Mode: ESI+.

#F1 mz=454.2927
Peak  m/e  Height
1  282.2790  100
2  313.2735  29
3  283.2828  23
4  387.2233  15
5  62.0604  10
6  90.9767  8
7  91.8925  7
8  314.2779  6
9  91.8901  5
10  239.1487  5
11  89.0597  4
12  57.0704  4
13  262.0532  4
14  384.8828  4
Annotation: Mass differences fit C2H8NO4P to 313.2735. Probably LPE 16:0, C21H44NO7P, as [M+H]+. This scan alone may not settle the call. Retention time: 5.3 min.

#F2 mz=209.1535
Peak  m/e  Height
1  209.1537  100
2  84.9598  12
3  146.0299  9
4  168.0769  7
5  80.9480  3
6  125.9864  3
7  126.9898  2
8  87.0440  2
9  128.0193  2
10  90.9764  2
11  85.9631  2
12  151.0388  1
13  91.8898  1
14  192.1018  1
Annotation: Best ion formula, uncertain: C13H21O2+. This spectrum alone may not be enough to confirm it. Retention time: 5.0 min.

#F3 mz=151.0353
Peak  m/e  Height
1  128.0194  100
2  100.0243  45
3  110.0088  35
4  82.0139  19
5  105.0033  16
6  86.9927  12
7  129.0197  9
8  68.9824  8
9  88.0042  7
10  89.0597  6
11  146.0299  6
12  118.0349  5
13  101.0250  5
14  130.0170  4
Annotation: Reads as magnesium adduct ion (MgC5H7N2O2+). Retention time: 5.6 min.

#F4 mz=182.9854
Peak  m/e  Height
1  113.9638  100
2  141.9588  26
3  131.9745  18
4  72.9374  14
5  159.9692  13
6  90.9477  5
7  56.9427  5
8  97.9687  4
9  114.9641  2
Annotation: Likely inorganic or metal-containing ion. Retention time: 5.3 min.

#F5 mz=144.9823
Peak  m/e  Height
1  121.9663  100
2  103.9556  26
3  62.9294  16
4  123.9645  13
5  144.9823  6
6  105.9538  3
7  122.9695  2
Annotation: Likely inorganic or metal-containing ion. Retention time: 5.1 min.

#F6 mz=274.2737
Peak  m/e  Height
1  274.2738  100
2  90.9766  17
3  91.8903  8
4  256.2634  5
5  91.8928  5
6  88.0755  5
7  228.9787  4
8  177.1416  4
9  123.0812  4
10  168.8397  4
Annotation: Mass differences fit H2O to 256.2634. The ion is C16H36NO2+. Retention time: 5.0 min.

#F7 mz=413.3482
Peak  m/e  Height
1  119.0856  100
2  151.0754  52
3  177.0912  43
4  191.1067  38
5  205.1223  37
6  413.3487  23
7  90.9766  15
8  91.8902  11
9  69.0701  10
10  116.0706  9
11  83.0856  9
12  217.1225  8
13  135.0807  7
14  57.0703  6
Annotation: Likely C16:0 N-Acyl Arginine, CCCCCCCCCCCCCCCC(=O)NC(CCCN=C(N)N)C(=O)O or a close isomer (C22H44N4O3, [M+H]+). Class: Carboxylic acids and derivatives. This scan alone may not settle the call. Retention time: 5.0 min.
Structure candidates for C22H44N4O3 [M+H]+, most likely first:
- C16:0 N-Acyl Arginine, CCCCCCCCCCCCCCCC(=O)NC(CCCN=C(N)N)C(=O)O (0.72)
- other (0.28)

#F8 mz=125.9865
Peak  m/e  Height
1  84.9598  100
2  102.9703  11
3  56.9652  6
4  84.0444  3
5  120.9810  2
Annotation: Reads as calcium adduct ion (CaC3H4NO2+). Retention time: 5.3 min.

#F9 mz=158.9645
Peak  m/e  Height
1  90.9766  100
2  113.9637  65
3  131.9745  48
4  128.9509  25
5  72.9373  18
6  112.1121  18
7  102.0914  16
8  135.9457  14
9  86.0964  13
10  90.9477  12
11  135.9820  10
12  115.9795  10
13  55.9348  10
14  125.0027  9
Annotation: Likely inorganic or metal-containing ion. Retention time: 5.3 min.

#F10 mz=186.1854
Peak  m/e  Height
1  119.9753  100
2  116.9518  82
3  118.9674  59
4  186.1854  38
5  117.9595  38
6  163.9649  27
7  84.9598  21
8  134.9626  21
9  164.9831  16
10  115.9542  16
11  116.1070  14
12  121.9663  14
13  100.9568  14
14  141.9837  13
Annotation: Likely formula C11H23NO ([M+H]+, ion C11H24NO+). Some main peaks are unassigned, so the spectrum may be mixed. Retention time: 4.9 min.

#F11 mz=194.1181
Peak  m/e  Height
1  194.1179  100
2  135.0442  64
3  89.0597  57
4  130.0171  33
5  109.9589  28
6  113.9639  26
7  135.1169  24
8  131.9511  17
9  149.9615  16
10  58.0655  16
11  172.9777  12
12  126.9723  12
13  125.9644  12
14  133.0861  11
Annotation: Mass differences fit C3H9N to 135.0442. Best ion formula, uncertain: C11H16NO2+. This spectrum alone may not be enough to confirm it. Retention time: 5.5 min.

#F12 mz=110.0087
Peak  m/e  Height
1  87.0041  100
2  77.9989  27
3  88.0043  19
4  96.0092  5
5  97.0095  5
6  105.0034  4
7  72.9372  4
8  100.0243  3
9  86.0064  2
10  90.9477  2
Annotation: Reads as magnesium adduct ion (MgC3H4NO2+). Retention time: 4.7 min.

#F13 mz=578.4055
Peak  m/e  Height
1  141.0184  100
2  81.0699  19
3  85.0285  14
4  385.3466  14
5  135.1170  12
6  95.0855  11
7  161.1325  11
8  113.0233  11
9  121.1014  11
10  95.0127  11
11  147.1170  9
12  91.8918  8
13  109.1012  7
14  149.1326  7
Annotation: Likely formula C33H52O7 ([M+NH4]+, ion C33H56NO7+). Retention time: 4.7 min.
Structure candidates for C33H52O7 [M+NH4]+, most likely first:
- Vitamin D3 glucosiduronate, C=C1CCC(OC2OC(C(=O)O)C(O)C(O)C2O)CC1=CC=C1CCCC2(C)C1CCC2C(C)CCCC(C)C (0.32)
- CC(CCCC(C)C1CCC2C3=CC=C4CCCCC4(C)C3CCC21C)COC1OC(C(=O)O)C(O)C(O)C1O (in silico) (0.03)
- other (0.65)

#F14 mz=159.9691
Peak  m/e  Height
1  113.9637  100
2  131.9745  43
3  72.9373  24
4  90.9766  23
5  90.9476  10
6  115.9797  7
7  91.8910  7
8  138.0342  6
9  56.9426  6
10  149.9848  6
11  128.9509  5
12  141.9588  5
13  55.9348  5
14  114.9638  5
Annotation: Likely inorganic or metal-containing ion. Retention time: 4.9 min.

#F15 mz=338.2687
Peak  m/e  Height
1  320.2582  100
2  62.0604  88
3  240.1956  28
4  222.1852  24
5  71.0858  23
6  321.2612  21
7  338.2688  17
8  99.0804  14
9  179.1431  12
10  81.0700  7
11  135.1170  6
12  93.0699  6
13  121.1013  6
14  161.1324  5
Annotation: Mass differences fit H2O to 320.2582. Probably NAE 18:3;O, C20H35NO3, as [M+H]+. Retention time: 4.9 min.

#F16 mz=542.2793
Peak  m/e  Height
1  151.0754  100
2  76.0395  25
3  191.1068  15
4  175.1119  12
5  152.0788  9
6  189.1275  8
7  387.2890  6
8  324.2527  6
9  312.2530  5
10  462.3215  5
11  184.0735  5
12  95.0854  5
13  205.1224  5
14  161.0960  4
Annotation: Best ion formula, uncertain: C27H44NO8S+. Retention time: 5.1 min.

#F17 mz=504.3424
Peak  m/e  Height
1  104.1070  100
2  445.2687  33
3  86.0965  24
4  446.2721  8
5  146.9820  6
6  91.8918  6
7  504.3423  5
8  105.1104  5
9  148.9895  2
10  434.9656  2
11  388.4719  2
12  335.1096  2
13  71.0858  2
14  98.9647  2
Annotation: Mass differences fit C3H9N to 445.2687. Tentatively the lipid LPC O-16:0 (C24H52NO6P, [M+Na]+). Retention time: 5.4 min.

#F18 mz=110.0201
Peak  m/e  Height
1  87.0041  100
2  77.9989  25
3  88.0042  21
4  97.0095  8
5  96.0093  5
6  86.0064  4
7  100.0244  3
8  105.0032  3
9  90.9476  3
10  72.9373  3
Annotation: Reads as magnesium adduct ion (MgC2H4N3O+). Retention time: 5.3 min.

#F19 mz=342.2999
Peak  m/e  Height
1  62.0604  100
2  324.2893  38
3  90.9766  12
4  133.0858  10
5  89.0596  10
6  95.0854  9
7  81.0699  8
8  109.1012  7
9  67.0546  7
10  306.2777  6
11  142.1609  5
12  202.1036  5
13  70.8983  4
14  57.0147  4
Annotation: Mass differences fit H2O to 324.2893. Likely formula C20H39NO3 ([M+H]+, ion C20H40NO3+). Class: Organonitrogen compounds. Retention time: 4.9 min.

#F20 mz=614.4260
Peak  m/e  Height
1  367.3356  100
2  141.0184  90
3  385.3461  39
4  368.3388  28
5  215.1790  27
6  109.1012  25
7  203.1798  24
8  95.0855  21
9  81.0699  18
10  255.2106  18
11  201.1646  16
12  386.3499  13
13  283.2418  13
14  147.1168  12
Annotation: Likely formula C33H56O9 ([M+NH4]+, ion C33H60NO9+). Class: Steroids and steroid derivatives. Retention time: 4.9 min.

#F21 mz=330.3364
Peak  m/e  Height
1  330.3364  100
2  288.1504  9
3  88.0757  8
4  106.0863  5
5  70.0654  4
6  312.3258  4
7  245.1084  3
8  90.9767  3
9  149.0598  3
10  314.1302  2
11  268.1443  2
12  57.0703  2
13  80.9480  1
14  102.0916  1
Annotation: Mass differences fit H2O to 312.3258. The ion is C20H44NO2+. Retention time: 5.2 min.

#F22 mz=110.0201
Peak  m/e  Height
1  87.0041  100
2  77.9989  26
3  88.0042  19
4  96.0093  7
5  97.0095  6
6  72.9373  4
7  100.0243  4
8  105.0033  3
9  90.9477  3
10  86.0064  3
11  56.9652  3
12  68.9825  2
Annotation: Reads as magnesium adduct ion (MgC2H4N3O+). Retention time: 4.9 min.

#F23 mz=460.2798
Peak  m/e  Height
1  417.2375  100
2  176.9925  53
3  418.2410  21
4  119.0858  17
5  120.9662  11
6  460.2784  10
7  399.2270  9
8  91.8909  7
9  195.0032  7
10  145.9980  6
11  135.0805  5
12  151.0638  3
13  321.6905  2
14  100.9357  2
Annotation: Tentatively the lipid LPE O-16:1 (C21H44NO6P, [M+Na]+). Retention time: 5.4 min.

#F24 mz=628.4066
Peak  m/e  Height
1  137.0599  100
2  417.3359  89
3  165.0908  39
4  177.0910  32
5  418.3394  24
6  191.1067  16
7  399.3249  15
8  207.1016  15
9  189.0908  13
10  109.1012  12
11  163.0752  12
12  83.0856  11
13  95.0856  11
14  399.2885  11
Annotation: Fragments with one fitting formula: 137.0599 C8H9O2+, 109.1012 C8H13+, 95.0856 C7H11+, 83.0856 C6H11+. Retention time: 4.9 min.

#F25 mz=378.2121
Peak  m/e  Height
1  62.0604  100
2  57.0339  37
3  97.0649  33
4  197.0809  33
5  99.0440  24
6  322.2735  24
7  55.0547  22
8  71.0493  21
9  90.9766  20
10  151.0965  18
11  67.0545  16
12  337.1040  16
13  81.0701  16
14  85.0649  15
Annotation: Best ion formula, uncertain: C17H32NO8+. Retention time: 5.0 min.

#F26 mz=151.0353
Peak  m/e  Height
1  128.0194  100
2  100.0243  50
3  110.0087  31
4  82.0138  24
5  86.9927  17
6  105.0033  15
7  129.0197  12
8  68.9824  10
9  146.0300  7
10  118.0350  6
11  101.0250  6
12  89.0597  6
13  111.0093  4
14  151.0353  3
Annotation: Reads as magnesium adduct ion (MgC5H7N2O2+). Retention time: 5.0 min.

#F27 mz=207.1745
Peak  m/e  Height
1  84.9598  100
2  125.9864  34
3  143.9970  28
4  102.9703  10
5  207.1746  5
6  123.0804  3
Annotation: Best ion formula, uncertain: C14H23O+. This ion alone may not settle the call. Some main peaks are unassigned, so the spectrum may be mixed. Retention time: 5.5 min.

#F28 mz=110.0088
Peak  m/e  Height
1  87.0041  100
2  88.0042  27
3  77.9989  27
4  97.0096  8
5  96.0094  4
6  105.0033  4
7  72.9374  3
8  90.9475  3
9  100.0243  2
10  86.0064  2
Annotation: Reads as magnesium adduct ion (MgC3H4NO2+). Retention time: 5.4 min.

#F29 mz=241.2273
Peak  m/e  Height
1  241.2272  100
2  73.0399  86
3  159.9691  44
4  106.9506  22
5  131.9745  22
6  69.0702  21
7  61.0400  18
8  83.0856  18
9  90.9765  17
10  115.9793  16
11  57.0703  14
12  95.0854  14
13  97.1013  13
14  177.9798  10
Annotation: Best ion formula, uncertain: C14H29N2O+. Retention time: 5.2 min.

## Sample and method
Organism: Homo sapiens
MS platform: Q Exactive
Preparation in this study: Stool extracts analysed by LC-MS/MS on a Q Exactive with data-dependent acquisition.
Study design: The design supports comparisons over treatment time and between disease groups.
Run details: material: feces; clinical group: Crohn's disease; time: week 0
Dataset: Untargeted Metabolomics Samples UCSD
Accession: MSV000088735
